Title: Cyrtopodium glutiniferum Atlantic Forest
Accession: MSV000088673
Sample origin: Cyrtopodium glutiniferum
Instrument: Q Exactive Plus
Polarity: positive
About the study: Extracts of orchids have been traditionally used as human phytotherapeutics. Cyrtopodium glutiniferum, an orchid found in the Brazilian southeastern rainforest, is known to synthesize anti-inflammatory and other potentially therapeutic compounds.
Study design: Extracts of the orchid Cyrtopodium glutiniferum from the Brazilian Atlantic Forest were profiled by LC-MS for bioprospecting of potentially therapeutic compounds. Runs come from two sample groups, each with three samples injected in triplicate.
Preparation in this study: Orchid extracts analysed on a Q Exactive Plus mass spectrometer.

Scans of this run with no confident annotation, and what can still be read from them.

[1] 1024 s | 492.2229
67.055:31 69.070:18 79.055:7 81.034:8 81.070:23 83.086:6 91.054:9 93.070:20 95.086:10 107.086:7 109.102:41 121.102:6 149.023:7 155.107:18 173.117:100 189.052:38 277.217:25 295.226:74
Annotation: Small ions: 121.102 C9H13+, 109.102 C8H13+, 107.086 C8H11+, 95.086 C7H11+, 93.070 C7H9+, 91.054 C7H7+, 83.086 C6H11+, 81.070 C6H9+, 81.034 C5H5O+, 79.055 C6H7+, 69.070 C5H9+, 67.055 C5H7+. No formula scored well. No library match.

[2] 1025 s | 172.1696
57.071:16[C4H9+] 58.074:1 67.055:1[C5H7+] 72.045:3[C3H6NO+] 89.072:1 90.075:1 95.061:3 98.060:1 100.076:4[C5H10NO+ loss of C5H12] 109.076:1 109.101:1[C8H13+ loss of C2H9NO] 126.055:4 130.123:2[C7H16NO+ loss of C3H6] 131.086:1 137.071:2 145.076:1 155.081:2 172.170:100[C10H22NO+ precursor]
Annotation: [M+H]+ of C10H21NO; a weak lead is N,N-Dimethyloctanamide, CCCCCCCC(=O)N(C)C or something close to it.
Possible structures for C10H21NO [M+H]+ (probability): N,N-Dimethyloctanamide, CCCCCCCC(=O)N(C)C, p=0.38 | other, p=0.62

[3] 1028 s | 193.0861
79.055:22[C6H7+] 91.055:15[C7H7+] 103.055:33[C8H7+ loss of C3H6O3] 105.070:68[C8H9+ loss of C3H4O3] 118.042:85[C8H6O+•] 124.052:36[C7H8O2+•] 133.053:19 133.065:100[C9H9O+ loss of C2H4O2] 134.060:77 135.044:37[C8H7O2+ loss of C3H6O] 135.081:14[C9H11O+ loss of C2H2O2] 138.055:19 148.076:20 150.068:40[C9H10O2+•] 161.060:19[C10H9O2+ loss of CH4O] 165.091:47[C10H13O2+ loss of CO] 176.107:77 193.085:48[C11H13O3+ precursor]
Annotation: Likely formula C11H12O3 ([M+H]+, ion C11H13O3+).

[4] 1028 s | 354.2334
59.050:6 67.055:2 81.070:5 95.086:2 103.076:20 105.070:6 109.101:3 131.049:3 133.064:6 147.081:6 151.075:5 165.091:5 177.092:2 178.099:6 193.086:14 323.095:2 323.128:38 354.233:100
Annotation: Small ions: 147.081 C10H11O+, 131.049 C9H7O+, 109.101 C8H13+, 105.070 C8H9+, 103.076 C5H11O2+, 95.086 C7H11+, 81.070 C6H9+, 67.055 C5H7+, 59.050 C3H7O+. No formula scored well. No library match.

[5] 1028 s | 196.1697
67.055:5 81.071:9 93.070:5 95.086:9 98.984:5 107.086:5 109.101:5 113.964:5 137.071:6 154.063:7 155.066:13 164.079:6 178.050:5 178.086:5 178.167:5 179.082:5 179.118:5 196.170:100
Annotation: Ion formula probably C12H22NO+.

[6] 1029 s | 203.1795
81.070:14[C6H9+] 84.045:19 85.029:33 93.070:15[C7H9+] 95.086:33[C7H11+] 97.029:19 105.070:29[C8H9+ loss of C7H14] 109.102:23[C8H13+ loss of C7H10] 119.086:27[C9H11+ loss of C6H12] 121.102:21[C9H13+ loss of C6H10] 122.060:29 126.055:42 133.101:34[C10H13+ loss of C5H10] 144.066:44 147.117:41[C11H15+ loss of C4H8] 161.132:24[C12H17+ loss of C3H6] 162.076:36 203.180:100[C15H23+ precursor]
Annotation: Ion formula C15H23+; adduct and structure open.

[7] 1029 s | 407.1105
107.050:4[C7H7O+] 217.789:1 265.047:18[C14H10NaO4+] 266.052:2 280.071:100[C15H13NaO4+•] 281.075:19 301.081:5 389.238:1
Annotation: Ion formula probably C21H20NaO7+.

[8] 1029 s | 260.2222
57.071:2 67.055:3 70.066:17[C4H8N+] 71.086:6[C5H11+] 81.070:6[C6H9+] 88.076:100[C4H10NO+] 89.080:6 91.055:6[C7H7+] 95.086:8[C7H11+] 105.070:7[C8H9+] 106.050:4 106.087:18[C4H12NO2+] 119.086:3 145.102:2 149.024:6 199.170:42[C12H23O2+ loss of C2H7NO] 200.173:9 260.223:33[C14H30NO3+ precursor]
Annotation: Likely formula C14H29NO3 ([M+H]+, ion C14H30NO3+). Class: Fatty Acyls.
Possible structures for C14H29NO3 [M+H]+ (probability): N,N-bis(2-hydroxyethyl)decanamide, CCCCCCCCCC(=O)N(CCO)CCO, p=0.30 | 2-(2-hydroxyethylamino)ethyl decanoate, CCCCCCCCCC(=O)OCCNCCO, p=0.12 | other, p=0.58
